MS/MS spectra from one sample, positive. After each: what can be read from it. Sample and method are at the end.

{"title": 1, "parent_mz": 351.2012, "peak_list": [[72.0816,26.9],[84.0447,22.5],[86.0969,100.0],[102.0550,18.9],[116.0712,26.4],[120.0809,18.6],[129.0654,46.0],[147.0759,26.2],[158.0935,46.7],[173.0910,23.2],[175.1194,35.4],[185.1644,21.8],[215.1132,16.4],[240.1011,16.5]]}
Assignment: Fragments with one fitting formula: 120.0809 C8H10N+, 116.0712 C5H10NO2+, 102.0550 C4H8NO2+, 86.0969 C5H12N+, 84.0447 C4H6NO+. Often a marker: 120.0809 (phenylalanine immonium), 86.0969 (leucine or isoleucine immonium), 84.0447 (glutamate or glutamine fragment); isomers are possible. Formula: undetermined. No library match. Retention time: 0.6 min.

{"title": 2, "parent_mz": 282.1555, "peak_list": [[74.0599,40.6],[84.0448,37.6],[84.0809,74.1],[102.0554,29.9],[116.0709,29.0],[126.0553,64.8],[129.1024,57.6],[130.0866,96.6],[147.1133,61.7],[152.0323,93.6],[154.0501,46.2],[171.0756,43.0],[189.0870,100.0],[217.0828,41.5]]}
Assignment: Fragments with one fitting formula: 147.1133 C6H15N2O2+, 130.0866 C6H12NO2+, 129.1024 C6H13N2O+, 116.0709 C5H10NO2+, 102.0554 C4H8NO2+, 84.0809 C5H10N+, 74.0599 C3H8NO+. Often a marker: 84.0809 (lysine or pipecolate immonium); isomers are possible. Formula: undetermined. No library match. Retention time: 0.3 min.

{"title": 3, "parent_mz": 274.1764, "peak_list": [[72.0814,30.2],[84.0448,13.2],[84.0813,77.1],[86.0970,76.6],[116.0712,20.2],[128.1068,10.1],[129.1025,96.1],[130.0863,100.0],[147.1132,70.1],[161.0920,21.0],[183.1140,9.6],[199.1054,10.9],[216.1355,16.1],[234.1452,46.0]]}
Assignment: Ion C12H24N3O4+, likely [M+H]+ of C12H23N3O4; structure open. Retention time: 0.5 min.
Peak assignments: 72.0814: C4H10N+; 84.0448: C4H6NO+; 84.0813: C5H10N+; 86.0970: C5H12N+; 116.0712: C5H10NO2+; 128.1068: C7H14NO+; 129.1025: C6H13N2O+; 130.0863: C6H12NO2+; 147.1132: C6H15N2O2+; 161.0920: C6H13N2O3+; 234.1452: C9H20N3O4+

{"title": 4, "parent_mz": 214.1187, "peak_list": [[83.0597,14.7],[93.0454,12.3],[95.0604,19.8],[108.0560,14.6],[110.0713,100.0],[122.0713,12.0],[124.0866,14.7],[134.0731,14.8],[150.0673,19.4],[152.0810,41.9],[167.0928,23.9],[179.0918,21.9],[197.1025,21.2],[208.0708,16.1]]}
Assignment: Best ion formula, uncertain: C9H16N3O3+. Retention time: 0.6 min.
Possible structures for C9H15N3O3 [M+H]+ (probability): 2-methoxyethyl (2S)-2-amino-3-(1H-imidazol-5-yl)propanoate, COCCOC(=O)C(N)Cc1cnc[nH]1: 13%; CC(CO)NC(Cc1cnc[nH]1)C(=O)O: 7%; NC(Cc1cnc[nH]1)C(=O)OCCCO (in silico): 7%; other: 73%
Peak assignments: 83.0597: C4H7N2+; 93.0454: C5H5N2+; 95.0604: C5H7N2+; 108.0560: C5H6N3+; 110.0713: C5H8N3+; 122.0713: C6H8N3+; 124.0866: C6H10N3+; 152.0810: C7H10N3O+

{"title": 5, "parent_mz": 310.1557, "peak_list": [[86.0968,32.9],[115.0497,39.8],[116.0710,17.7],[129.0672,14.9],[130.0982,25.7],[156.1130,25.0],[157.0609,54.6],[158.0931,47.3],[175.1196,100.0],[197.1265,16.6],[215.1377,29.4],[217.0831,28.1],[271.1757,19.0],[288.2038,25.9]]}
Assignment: Fragments with one fitting formula: 156.1130 C7H14N3O+, 116.0710 C5H10NO2+, 86.0968 C5H12N+. Often a marker: 86.0968 (leucine or isoleucine immonium); isomers are possible. Formula: undetermined. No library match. Retention time: 0.6 min.

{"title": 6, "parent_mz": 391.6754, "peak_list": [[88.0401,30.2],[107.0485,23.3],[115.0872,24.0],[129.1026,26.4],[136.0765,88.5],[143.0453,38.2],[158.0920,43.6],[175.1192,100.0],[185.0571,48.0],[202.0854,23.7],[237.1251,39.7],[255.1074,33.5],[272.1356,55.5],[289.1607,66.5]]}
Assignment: Fragments with one fitting formula: 143.0453 C5H7N2O3+, 129.1026 C6H13N2O+, 115.0872 C5H11N2O+. Formula: undetermined. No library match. Retention time: 0.4 min.

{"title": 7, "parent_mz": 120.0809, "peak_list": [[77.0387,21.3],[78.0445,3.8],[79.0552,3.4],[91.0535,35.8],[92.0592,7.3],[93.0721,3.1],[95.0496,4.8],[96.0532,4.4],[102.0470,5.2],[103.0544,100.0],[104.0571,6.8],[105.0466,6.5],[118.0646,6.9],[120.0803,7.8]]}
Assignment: Ion formula C8H10N+; adduct and structure open. This scan alone may not settle the call. Retention time: 0.6 min.
Peak assignments: 77.0387: C6H5+; 91.0535: C7H7+; 103.0544: C8H7+; 120.0803: C8H10N+ precursor

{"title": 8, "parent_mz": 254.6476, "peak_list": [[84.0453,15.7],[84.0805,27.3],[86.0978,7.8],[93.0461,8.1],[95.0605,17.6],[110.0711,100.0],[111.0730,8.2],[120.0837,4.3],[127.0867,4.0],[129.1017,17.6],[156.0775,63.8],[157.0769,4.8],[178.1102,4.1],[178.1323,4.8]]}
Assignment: Formula: undetermined. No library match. Retention time: 0.6 min.

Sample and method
Species: Homo sapiens
MS platform: maXis
Clinical group: HIV+, Lifetime MDD
Material: blood plasma
Mdd onset: After HIV
Study: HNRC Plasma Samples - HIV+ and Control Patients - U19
